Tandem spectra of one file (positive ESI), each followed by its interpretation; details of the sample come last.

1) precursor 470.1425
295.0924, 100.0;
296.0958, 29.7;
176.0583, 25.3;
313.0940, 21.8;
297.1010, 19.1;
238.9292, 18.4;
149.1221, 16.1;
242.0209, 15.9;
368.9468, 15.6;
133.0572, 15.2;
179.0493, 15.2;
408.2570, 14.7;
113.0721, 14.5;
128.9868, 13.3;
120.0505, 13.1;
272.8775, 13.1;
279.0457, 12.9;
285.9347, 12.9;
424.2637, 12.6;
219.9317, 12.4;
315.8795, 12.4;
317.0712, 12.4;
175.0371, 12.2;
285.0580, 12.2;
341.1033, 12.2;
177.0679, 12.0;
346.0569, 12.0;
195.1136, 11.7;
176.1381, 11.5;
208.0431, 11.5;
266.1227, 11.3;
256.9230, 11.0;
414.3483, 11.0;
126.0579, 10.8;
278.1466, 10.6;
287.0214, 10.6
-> Ion formula probably C20H20N7O7+. Eluted at 185 s.
Ranked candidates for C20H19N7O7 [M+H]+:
  N=c1nc(O)c2nc(CN(C=O)c3ccc(C(=O)NC(CCC(=O)O)C(=O)O)cc3)cnc2[nH]1 (0.45)
  something else (0.55)

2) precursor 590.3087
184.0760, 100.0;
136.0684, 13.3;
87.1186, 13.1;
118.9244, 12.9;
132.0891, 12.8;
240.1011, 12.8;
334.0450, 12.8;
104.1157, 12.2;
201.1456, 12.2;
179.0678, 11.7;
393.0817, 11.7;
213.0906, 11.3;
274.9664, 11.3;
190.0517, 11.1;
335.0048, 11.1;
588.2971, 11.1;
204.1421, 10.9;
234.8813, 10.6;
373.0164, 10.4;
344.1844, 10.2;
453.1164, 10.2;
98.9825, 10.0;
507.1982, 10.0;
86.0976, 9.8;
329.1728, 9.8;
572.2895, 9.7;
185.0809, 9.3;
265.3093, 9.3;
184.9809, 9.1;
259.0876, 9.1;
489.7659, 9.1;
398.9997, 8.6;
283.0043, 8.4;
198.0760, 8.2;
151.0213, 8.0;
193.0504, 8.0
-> Ion formula probably C28H49NO10P+. Eluted at 305 s.

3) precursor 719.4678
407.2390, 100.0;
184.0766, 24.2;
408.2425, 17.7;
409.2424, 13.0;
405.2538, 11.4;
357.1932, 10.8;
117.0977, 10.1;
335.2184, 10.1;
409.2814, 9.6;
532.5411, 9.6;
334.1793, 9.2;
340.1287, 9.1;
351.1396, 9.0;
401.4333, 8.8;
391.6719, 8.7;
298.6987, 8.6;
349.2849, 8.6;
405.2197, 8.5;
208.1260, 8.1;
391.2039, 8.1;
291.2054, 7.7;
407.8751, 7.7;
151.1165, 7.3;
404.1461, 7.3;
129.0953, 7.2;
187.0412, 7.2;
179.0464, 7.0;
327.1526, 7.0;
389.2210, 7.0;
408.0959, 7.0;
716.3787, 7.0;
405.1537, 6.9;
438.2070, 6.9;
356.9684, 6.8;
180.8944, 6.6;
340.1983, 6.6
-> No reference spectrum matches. Formula: undetermined. Eluted at 377 s.

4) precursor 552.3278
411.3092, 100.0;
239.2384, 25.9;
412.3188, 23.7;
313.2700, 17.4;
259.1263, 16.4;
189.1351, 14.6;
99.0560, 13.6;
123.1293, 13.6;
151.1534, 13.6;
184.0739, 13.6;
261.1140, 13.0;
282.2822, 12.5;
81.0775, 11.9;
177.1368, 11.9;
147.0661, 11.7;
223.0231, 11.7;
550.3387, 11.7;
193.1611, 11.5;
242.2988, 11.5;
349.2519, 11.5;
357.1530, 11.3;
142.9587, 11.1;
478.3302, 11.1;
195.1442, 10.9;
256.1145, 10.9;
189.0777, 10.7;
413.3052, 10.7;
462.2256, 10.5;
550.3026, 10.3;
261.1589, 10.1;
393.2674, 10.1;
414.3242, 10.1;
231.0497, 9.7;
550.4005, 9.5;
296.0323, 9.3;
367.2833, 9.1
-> Ion formula probably C26H51NO9P+. Eluted at 431 s.

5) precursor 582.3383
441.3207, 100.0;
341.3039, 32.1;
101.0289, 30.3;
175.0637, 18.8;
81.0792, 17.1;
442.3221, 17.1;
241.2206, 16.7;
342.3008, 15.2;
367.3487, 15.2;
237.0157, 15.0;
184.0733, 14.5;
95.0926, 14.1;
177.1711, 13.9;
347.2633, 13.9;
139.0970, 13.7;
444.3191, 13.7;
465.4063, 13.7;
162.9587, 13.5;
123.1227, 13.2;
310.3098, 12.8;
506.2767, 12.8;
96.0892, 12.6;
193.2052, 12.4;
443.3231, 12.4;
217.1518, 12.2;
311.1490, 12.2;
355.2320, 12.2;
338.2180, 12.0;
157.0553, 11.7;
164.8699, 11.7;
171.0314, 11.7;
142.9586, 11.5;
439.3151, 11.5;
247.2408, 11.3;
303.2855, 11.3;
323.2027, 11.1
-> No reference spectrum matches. Formula: undetermined. Losses from the precursor: C2H8NO4P to 441.3207. Eluted at 456 s.

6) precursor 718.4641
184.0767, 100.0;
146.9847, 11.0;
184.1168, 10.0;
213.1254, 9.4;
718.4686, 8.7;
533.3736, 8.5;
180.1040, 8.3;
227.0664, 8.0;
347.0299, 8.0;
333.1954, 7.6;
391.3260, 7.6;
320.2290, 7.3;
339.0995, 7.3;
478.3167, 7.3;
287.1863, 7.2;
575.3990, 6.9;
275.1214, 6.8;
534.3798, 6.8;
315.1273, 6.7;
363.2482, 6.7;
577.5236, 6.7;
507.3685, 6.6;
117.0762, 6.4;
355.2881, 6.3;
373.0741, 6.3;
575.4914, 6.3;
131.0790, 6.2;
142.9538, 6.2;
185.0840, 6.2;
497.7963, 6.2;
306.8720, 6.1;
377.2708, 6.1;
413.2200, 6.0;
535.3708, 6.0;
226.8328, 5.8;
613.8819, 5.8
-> Fragments: 478.3167 C27H44NO6+, 287.1863 C15H27O5+, 213.1254 C8H22O4P+, 146.9847 C4H4O4P+. Tentatively the lipid PS 31:2 (C37H68NO10P, [M+H]+). Eluted at 488 s.

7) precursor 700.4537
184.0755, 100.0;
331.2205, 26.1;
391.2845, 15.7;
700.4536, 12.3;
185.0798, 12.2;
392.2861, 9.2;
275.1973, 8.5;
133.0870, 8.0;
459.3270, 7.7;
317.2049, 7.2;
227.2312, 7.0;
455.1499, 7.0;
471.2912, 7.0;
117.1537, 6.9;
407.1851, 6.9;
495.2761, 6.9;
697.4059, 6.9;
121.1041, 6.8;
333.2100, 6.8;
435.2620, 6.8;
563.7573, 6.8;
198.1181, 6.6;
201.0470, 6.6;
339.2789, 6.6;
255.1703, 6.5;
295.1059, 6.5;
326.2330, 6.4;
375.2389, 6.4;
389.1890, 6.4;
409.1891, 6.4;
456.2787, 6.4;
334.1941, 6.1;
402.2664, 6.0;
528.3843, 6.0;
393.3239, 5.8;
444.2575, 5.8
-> Tentatively the lipid PS O-31:4 (C37H66NO9P, [M+H]+). Eluted at 493 s.

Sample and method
Sample origin: Mus musculus
Acquired on: maXis
Health: healthy
Sex: female
Method: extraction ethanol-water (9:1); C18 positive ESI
Extract: ethanol-water (9:1)
Genotype: germ free
Project: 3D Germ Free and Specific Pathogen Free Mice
